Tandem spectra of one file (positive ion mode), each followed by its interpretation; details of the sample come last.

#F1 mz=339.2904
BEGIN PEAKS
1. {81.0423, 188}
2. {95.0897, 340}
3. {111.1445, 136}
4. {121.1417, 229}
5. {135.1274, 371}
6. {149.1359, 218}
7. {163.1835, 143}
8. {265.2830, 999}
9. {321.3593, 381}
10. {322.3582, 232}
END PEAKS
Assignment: Ion formula C21H39O3+; adduct and structure open. A better scan would help confirm this. Much of the strong signal is not assigned to this ion. Eluted at 16.0 min.

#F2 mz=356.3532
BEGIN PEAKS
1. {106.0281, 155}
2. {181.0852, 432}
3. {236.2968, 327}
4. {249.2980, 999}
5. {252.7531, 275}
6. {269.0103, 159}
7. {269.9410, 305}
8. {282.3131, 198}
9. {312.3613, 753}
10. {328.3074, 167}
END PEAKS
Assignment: Ion formula probably C22H46NO2+. Much of the strong signal is not assigned to this ion. Eluted at 16.1 min.

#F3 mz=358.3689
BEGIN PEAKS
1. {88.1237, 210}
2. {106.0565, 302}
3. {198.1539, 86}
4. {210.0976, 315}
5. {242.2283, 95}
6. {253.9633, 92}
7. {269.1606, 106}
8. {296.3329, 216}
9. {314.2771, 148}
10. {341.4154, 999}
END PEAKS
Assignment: Ion formula C22H48NO2+; adduct and structure open. Eluted at 16.1 min.

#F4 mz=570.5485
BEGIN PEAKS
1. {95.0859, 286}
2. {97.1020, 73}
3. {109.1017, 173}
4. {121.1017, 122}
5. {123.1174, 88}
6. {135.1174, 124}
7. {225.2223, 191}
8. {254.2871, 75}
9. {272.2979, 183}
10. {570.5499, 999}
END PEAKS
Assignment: Low-mass fragments fit 135.1174 C10H15+, 123.1174 C9H15+, 121.1017 C9H13+, 109.1017 C8H13+, 97.1020 C7H13+, 95.0859 C7H11+. Eluted at 16.1 min.

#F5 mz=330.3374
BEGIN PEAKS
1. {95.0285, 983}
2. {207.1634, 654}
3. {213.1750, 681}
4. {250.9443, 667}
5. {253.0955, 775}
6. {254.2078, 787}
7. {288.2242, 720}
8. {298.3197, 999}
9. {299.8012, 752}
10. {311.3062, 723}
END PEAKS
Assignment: Ion formula probably C20H44NO2+. Much of the strong signal is not assigned to this ion. Eluted at 16.2 min.

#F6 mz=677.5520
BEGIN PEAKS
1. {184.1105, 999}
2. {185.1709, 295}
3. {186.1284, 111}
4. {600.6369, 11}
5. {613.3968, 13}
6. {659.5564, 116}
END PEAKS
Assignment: Ion formula probably C45H73O4+. Eluted at 16.2 min.

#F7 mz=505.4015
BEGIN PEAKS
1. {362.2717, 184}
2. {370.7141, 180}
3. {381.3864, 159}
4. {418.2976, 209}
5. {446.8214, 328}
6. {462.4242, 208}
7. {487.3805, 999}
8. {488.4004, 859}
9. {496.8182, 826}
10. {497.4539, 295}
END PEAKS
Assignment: Ion formula probably C30H53N2O4+. A better scan would help confirm this. Much of the strong signal is not assigned to this ion. Eluted at 16.2 min.

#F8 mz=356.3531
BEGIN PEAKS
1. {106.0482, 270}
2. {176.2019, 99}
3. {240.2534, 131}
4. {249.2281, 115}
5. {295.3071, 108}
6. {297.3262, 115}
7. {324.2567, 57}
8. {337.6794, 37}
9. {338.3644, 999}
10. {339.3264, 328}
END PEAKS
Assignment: Ion formula probably C22H46NO2+. Much of the strong signal is not assigned to this ion. Eluted at 16.3 min.

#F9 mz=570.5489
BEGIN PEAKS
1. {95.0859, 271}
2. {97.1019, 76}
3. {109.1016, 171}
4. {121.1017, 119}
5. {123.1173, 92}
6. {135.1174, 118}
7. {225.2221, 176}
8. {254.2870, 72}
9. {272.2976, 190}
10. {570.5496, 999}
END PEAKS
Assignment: Low-mass fragments fit 135.1174 C10H15+, 123.1173 C9H15+, 121.1017 C9H13+, 109.1016 C8H13+, 97.1019 C7H13+, 95.0859 C7H11+. Eluted at 16.3 min.

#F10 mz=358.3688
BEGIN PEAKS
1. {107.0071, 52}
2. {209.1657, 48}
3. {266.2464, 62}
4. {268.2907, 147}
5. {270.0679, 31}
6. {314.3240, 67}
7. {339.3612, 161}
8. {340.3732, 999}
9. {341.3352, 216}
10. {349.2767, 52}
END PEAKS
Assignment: Ion formula probably C22H48NO2+. Much of the strong signal is not assigned to this ion. Eluted at 16.3 min.

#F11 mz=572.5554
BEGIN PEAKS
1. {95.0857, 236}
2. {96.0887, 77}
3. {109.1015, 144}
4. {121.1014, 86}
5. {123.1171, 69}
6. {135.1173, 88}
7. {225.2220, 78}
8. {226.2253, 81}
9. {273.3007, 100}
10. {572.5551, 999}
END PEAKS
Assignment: Low-mass fragments fit 135.1173 C10H15+, 123.1171 C9H15+, 121.1014 C9H13+, 109.1015 C8H13+, 95.0857 C7H11+. Eluted at 16.3 min.

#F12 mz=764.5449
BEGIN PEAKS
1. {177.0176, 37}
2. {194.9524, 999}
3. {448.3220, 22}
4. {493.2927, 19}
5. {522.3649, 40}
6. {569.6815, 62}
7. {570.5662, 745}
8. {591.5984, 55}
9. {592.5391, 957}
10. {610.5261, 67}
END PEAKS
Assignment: Ion formula probably C40H79NO10P+. A better scan would help confirm this. Eluted at 16.3 min.

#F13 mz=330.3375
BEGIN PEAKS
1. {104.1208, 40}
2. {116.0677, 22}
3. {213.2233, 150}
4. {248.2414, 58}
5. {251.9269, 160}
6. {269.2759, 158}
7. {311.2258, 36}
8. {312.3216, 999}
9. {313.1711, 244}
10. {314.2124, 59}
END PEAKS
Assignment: Ion formula probably C20H44NO2+. Much of the strong signal is not assigned to this ion. Eluted at 16.3 min.

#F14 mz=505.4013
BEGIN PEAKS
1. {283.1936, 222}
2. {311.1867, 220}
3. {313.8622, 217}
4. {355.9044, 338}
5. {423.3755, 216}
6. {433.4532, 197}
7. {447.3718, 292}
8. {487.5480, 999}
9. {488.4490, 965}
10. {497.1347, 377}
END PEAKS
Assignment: Ion formula probably C30H53N2O4+. A better scan would help confirm this. Much of the strong signal is not assigned to this ion. Eluted at 16.4 min.

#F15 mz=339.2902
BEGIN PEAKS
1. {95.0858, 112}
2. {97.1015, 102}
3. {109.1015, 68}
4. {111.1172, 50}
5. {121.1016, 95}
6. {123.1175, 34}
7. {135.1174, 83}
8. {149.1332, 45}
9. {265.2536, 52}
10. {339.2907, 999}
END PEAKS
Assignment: Ion C21H39O3+, likely [M+H-H2O]+ of C21H40O4; structure open. Eluted at 16.4 min.
Peaks: 339.2907: C21H39O3+ precursor; 265.2536: C18H33O+; 149.1332: C11H17+; 135.1174: C10H15+; 123.1175: C9H15+; 121.1016: C9H13+; 111.1172: C8H15+; 109.1015: C8H13+; 97.1015: C7H13+; 95.0858: C7H11+

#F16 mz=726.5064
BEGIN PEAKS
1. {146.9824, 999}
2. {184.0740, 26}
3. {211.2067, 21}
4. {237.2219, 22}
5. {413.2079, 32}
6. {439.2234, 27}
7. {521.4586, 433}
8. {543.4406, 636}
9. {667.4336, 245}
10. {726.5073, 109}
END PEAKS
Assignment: Ion C38H74NNaO8P+, likely [M+Na]+ of C38H74NO8P; structure open. Likely class: Glycerophospholipids. Eluted at 16.4 min.
Peaks: 726.5073: C38H74NNaO8P+ precursor; 667.4336: C35H65NaO8P+; 521.4586: C33H61O4+; 146.9824: C2H5NaO4P+

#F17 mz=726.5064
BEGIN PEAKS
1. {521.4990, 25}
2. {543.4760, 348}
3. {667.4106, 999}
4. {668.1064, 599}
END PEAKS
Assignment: Ion formula probably C38H74NNaO8P+. A better scan would help confirm this. Much of the strong signal is not assigned to this ion. Eluted at 16.4 min.

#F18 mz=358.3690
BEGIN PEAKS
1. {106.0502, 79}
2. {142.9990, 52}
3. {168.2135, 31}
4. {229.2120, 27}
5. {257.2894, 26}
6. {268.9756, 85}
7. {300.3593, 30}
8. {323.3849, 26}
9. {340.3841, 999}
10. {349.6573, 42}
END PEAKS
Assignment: Ion formula probably C22H48NO2+. Eluted at 16.4 min.

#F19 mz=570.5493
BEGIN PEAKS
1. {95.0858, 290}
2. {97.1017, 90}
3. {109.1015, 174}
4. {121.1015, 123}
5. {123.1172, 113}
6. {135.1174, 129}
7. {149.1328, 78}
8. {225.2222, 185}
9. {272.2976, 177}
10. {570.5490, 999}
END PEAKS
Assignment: Low-mass fragments fit 149.1328 C11H17+, 135.1174 C10H15+, 123.1172 C9H15+, 121.1015 C9H13+, 109.1015 C8H13+, 97.1017 C7H13+, 95.0858 C7H11+. Eluted at 16.5 min.

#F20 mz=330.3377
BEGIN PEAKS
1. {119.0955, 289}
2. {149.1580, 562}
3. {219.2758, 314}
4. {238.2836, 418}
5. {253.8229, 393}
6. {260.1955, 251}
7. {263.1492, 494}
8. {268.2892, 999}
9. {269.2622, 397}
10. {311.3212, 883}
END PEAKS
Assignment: Ion formula probably C20H44NO2+. Much of the strong signal is not assigned to this ion. Eluted at 16.5 min.

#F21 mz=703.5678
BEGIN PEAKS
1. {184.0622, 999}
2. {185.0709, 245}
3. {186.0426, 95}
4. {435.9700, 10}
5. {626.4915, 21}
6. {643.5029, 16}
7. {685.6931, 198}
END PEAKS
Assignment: Ion formula probably C47H75O4+. A better scan would help confirm this. Much of the strong signal is not assigned to this ion. Eluted at 16.5 min.

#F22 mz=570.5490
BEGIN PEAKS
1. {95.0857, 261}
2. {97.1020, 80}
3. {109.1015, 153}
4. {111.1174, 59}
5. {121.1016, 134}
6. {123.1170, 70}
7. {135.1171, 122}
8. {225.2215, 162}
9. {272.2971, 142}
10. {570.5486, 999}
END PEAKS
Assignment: Ion formula probably C35H72NO4+. A better scan would help confirm this. Eluted at 16.6 min.
Peaks: 570.5486: C35H72NO4+ precursor; 225.2215: C15H29O+; 135.1171: C10H15+; 123.1170: C9H15+; 121.1016: C9H13+; 111.1174: C8H15+; 109.1015: C8H13+; 97.1020: C7H13+; 95.0857: C7H11+

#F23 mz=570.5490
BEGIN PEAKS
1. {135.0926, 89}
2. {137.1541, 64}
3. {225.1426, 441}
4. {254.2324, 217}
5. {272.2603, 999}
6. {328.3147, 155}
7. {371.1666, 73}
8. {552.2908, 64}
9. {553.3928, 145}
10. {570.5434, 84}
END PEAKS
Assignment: Ion formula probably C35H72NO4+. A better scan would help confirm this. Eluted at 16.6 min.
Peaks: 570.5434: C35H72NO4+ precursor; 272.2603: C16H34NO2+

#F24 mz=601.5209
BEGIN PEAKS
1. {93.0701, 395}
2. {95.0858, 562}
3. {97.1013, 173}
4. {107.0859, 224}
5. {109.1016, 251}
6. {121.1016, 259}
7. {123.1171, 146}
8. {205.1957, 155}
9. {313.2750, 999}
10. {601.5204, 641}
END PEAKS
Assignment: Ion formula probably C39H69O4+. Eluted at 16.6 min.
Peaks: 601.5204: C39H69O4+ precursor; 313.2750: C19H37O3+; 205.1957: C15H25+; 123.1171: C9H15+; 121.1016: C9H13+; 109.1016: C8H13+; 107.0859: C8H11+; 97.1013: C7H13+; 95.0858: C7H11+; 93.0701: C7H9+

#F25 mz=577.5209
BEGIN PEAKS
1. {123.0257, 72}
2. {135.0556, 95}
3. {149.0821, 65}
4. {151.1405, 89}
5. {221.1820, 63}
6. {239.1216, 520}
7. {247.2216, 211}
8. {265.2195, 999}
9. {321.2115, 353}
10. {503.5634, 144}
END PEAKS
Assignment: Ion formula probably C37H69O4+. A better scan would help confirm this. Much of the strong signal is not assigned to this ion. Eluted at 16.8 min.

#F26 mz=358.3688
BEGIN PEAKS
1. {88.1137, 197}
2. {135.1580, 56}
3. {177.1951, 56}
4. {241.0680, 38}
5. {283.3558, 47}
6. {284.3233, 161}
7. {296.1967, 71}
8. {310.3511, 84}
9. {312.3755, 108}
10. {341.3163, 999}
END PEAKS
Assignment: Ion formula probably C22H48NO2+. Eluted at 16.8 min.

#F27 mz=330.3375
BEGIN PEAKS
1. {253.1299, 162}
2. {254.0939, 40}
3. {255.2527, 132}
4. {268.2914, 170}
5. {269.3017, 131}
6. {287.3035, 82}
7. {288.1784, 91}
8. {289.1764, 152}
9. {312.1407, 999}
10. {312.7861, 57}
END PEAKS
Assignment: Ion formula probably C20H44NO2+. Much of the strong signal is not assigned to this ion. Eluted at 16.8 min.

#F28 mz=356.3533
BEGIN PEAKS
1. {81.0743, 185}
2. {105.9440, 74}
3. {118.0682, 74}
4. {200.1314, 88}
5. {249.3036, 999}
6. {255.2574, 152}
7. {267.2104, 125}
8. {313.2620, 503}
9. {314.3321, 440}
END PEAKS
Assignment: Ion C22H46NO2+, likely [M+H]+ of C22H45NO2; structure open. Eluted at 16.9 min.

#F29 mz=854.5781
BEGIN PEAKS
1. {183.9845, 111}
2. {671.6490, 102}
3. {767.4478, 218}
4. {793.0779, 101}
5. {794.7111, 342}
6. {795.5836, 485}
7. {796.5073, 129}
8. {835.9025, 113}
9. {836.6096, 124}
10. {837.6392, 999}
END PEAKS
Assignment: Ion formula probably C43H85NO13P+. A better scan would help confirm this. Much of the strong signal is not assigned to this ion. Eluted at 16.9 min.

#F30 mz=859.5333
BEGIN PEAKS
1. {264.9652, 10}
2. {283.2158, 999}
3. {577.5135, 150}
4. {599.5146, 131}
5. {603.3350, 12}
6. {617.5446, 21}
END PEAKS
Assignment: Ion formula probably C43H81NaO13P+. A better scan would help confirm this. Eluted at 16.9 min.

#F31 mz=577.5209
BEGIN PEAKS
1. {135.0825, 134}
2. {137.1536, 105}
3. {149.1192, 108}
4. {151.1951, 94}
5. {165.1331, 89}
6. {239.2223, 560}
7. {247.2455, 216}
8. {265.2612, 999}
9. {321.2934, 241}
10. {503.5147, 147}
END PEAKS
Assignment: Ion formula C37H69O4+; adduct and structure open. A better scan would help confirm this. Much of the strong signal is not assigned to this ion. Eluted at 16.9 min.

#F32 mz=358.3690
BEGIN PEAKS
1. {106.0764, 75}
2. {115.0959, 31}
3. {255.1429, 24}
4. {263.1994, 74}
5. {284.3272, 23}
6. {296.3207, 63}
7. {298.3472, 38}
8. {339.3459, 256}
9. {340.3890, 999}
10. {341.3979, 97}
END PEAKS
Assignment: Ion formula C22H48NO2+; adduct and structure open. Much of the strong signal is not assigned to this ion. Eluted at 16.9 min.

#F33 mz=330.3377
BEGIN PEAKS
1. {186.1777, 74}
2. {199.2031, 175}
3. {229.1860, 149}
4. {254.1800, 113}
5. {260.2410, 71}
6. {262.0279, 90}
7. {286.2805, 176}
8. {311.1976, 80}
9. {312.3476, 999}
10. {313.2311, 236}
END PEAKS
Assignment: Ion formula probably C20H44NO2+. Much of the strong signal is not assigned to this ion. Eluted at 16.9 min.

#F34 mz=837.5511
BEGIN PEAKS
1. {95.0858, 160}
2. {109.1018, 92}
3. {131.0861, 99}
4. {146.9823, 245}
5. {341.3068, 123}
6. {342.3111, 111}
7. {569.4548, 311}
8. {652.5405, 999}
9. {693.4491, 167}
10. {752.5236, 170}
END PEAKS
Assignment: Ion formula probably C46H79NO10P+. The selected precursor is its M+1 isotope peak. Eluted at 16.9 min.

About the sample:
Organism or sample type: Homo sapiens
Instrument: LTQ Orbitrap Velos
Preparation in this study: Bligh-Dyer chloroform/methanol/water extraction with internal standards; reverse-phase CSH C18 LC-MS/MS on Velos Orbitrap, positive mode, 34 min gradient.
Run details: strain: HEK293T; treatment: viral protein NSP5 plasmid; time: 48 h; material: cells
Project: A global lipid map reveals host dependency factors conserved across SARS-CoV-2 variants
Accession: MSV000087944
